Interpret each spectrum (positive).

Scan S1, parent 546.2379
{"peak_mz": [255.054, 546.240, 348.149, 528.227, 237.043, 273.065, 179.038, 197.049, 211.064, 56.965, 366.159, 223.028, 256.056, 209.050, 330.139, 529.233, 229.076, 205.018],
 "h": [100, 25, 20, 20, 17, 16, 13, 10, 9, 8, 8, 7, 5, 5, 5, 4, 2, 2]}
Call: Ranked ion formulas (unconfirmed): C25H42NO8P2+ (score 0.79, explains 90%). If right, neutral C25H41NO8P2, [M+H]+. If C25H42NO8P2+: fragment formulas: 528.227 C25H40NO7P2+, 366.159 C15H30NO5P2+, 348.149 C15H28NO4P2+, 330.139 C15H26NO3P2+, 273.065 C8H19O6P2+, 255.054 C8H17O5P2+, 237.043 C8H15O4P2+, 223.028 C7H13O4P2+, 209.050 C7H15O3P2+, 197.049 C6H15O3P2+. Losses from the precursor: H2O to 528.227. RT 295 s.

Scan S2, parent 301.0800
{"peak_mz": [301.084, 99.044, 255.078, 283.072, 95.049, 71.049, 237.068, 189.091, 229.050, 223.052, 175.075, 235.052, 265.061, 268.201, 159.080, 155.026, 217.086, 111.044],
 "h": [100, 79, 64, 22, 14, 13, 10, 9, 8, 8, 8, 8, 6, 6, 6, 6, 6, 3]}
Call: Small ions: 99.044 C5H7O2+, 95.049 C6H7O+, 71.049 C4H7O+. RT 292 s.

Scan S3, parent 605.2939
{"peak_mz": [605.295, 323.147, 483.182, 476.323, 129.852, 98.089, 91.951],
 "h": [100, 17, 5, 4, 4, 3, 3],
 "ann": ["precursor", "C15H24NaO6+", "C21H32NaO11+", "", "", "", ""]}
Call: Best ion formula, uncertain: C30H46NaO11+. (p = 0.50). RT 292 s.
Structure candidates for C30H46O11 [M+Na]+, most likely first: C=CCOCC1OC(OC2(COCC=C)OC(COCC=C)C(O)C2OCC=C)C(OCC=C)C(OCC=C)C1O, p=0.09; C=CCOCC1OC(COCC=C)(OC2OC(COCC=C)C(OCC=C)C(O)C2OCC=C)C(OCC=C)C1O, p=0.04; something else, p=0.87

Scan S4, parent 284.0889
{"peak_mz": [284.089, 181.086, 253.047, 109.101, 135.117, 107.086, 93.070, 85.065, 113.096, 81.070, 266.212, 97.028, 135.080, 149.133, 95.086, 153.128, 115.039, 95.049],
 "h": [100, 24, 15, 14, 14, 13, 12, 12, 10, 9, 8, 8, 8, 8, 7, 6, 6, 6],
 "ann": ["precursor", "C10H13O3+", "C13H10NaO4+ (CH5N lost)", "C8H13+", "", "C8H11+", "C7H9+", "C5H9O+", "", "C6H9+", "", "C5H5O2+", "C9H11O+", "", "C7H11+", "", "C5H7O3+", "C6H7O+"]}
Call: Best ion formula, uncertain: C14H15NNaO4+. This ion alone may not settle the call. (p = 0.68). RT 288 s.

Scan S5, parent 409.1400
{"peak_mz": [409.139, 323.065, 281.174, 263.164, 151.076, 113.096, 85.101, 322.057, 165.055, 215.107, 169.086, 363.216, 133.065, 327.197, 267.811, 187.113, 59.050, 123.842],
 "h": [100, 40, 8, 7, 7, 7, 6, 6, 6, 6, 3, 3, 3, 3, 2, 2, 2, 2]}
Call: Small ions: 113.096 C7H13O+, 85.101 C6H13+. RT 297 s.

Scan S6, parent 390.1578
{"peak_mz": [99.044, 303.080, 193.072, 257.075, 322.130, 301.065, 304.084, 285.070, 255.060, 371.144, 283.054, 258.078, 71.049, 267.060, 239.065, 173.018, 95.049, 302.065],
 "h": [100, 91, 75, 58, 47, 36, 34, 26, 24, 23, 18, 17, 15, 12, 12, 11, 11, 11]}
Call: Small ions: 99.044 C5H7O2+, 95.049 C6H7O+, 71.049 C4H7O+. RT 295 s.

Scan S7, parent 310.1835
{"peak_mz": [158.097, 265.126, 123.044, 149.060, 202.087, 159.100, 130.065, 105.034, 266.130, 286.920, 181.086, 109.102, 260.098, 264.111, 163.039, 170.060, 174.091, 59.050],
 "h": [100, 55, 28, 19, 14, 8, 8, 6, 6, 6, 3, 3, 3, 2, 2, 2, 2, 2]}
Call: Ranked ion formulas (unconfirmed): C17H28NO2S+ (score 0.56, explains 67%). If right, neutral C17H27NO2S, [M+H]+. If C17H28NO2S+: fragments: 265.126 C15H21O2S+, 158.097 C11H12N+, 149.060 C9H9O2+, 130.065 C9H8N+, 123.044 C7H7O2+, 105.034 C7H5O+. Losses from the precursor: C2H7N to 265.126. RT 289 s.

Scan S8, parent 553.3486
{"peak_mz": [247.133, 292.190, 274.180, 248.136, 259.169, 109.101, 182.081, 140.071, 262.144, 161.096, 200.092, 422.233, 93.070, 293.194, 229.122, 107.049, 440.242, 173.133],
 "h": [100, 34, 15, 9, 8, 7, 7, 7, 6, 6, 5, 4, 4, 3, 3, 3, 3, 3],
 "ann": ["C15H19O3+", "C17H26NO3+", "C17H24NO2+", "", "C17H23O2+", "C8H13+", "C9H12NO3+", "C7H10NO2+", "C15H20NO3+", "C11H13O+", "C9H14NO4+", "C26H32NO4+", "", "", "", "", "", ""]}
Call: Best ion formula, uncertain: C29H49N2O8+. (p = 0.54). RT 293 s.

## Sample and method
Mass spectrometer: Q-Exactive plus
Method: MS1 resolution 35K, TOP4
Dose: concentration level 1
Material: NIH standard mixture
Run type: standard
Study: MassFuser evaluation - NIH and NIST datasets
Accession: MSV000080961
